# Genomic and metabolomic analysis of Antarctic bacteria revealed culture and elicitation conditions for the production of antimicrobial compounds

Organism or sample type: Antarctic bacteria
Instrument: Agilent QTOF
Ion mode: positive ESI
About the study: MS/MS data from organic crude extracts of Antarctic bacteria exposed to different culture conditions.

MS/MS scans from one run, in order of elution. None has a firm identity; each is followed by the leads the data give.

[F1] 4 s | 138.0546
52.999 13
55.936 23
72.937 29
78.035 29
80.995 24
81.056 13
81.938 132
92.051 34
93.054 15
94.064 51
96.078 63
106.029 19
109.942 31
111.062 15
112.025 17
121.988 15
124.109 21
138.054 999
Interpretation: Best ion formula, uncertain: C7H8NO2+.

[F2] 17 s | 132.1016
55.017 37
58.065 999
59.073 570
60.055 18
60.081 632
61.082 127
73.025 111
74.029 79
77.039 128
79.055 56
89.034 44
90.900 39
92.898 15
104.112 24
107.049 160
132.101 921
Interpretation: Likely formula C6H13NO2 ([M+H]+, ion C6H14NO2+).
Peaks: 58.065: C3H8N+ (C3H6O2 lost); 60.081: C3H10N+ (C3H4O2 lost); 79.055: C6H7+ (2 H2O + NH3 lost); 132.101: precursor
Possible structures for C6H13NO2 [M+H]+ (probability): Beta-alanine betaine, C[N+](C)(C)CCC(=O)[O-]: 55%; none of these: 45%

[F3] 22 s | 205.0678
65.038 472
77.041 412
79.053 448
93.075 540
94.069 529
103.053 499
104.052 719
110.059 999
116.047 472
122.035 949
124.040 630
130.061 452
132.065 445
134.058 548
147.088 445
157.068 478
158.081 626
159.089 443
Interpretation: Best ion formula, uncertain: C6H14NaO6+. The call may need more than this one scan. Some main peaks are unassigned, so the spectrum may be mixed.

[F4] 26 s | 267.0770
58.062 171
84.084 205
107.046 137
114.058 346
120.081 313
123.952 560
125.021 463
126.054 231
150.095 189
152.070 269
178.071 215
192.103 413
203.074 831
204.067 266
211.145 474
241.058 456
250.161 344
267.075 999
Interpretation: Best ion formula, uncertain: C10H16N2NaO3S+. A better scan would help confirm this.

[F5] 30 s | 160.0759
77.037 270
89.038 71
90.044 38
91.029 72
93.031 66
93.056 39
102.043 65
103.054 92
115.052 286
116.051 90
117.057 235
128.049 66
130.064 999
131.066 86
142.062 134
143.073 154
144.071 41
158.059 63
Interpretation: Tentatively quinolin-4-ylmethanol, OCc1ccnc2ccccc12 (C10H9NO, [M+H]+).
Peaks: 77.037: C6H5+ (C4H5NO lost); 89.038: C7H5+ (C3H5NO lost); 103.054: C8H7+ (C2H3NO lost); 115.052: C9H7+ (CH3NO lost); 116.051: C8H6N+ (C2H4O lost); 128.049: C9H6N+ (CH4O lost); 130.064: C9H8N+ (CH2O lost)
Possible structures for C10H9NO [M+H]+ (probability): quinolin-4-ylmethanol, OCc1ccnc2ccccc12: 67%; none of these: 33%

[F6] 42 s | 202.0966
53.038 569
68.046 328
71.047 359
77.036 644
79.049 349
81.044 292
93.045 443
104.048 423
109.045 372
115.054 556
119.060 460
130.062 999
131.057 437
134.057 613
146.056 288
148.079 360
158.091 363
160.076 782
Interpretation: Not annotated.

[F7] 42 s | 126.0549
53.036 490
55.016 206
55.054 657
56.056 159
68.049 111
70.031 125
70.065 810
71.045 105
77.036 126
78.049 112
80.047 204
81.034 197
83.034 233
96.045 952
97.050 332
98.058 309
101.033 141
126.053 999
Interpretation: Ion formula C6H8NO2+; adduct and structure open. A better scan would help confirm this.
Peaks: 55.054: C4H7+ (C2HNO2 lost); 68.049: C4H6N+ (C2H2O2 lost); 70.065: C4H8N+ (C2O2 lost); 81.034: C5H5O+ (CH3NO lost); 96.045: C5H6NO+ (CH2O lost); 98.058: C5H8NO+ (CO lost); 126.053: precursor

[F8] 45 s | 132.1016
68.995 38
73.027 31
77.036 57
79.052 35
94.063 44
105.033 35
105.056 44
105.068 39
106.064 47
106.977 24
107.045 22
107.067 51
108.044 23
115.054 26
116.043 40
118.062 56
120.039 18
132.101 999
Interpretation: Best ion formula, uncertain: C6H14NO2+.

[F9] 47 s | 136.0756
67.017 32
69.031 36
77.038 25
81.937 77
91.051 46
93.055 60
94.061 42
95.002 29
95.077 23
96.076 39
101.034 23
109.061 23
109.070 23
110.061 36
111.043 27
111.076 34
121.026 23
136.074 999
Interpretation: Best ion formula, uncertain: C8H10NO+.

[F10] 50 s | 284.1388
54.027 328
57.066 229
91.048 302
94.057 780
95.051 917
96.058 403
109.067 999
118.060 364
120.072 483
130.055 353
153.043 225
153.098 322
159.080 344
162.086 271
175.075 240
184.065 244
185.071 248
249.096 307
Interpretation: Unknown.

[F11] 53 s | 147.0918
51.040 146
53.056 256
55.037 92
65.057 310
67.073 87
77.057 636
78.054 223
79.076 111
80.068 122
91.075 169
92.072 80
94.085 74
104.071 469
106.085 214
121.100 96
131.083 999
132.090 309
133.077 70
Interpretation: Best ion formula, uncertain: C9H11N2+. A better scan would help confirm this. Some main peaks are unassigned, so the spectrum may be mixed.

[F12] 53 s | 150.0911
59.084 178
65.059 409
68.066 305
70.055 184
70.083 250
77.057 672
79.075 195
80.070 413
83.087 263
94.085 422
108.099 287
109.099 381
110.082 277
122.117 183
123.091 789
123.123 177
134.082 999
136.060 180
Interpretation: By mass alone: 83.087 C6H11+, 59.084 C4H11+.

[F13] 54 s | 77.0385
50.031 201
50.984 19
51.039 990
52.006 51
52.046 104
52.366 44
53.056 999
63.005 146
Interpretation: Ion formula C6H5+; adduct and structure open. This ion alone may not settle the call. Some main peaks are unassigned, so the spectrum may be mixed.

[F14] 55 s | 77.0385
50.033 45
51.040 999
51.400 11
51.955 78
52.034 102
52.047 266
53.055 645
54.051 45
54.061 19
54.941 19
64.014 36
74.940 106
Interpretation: Ion formula C6H5+; adduct and structure open. This ion alone may not settle the call. Some main peaks are unassigned, so the spectrum may be mixed.

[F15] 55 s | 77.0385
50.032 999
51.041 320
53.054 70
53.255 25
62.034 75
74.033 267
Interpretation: Ion formula C6H5+; adduct and structure open. This ion alone may not settle the call. Some main peaks are unassigned, so the spectrum may be mixed.
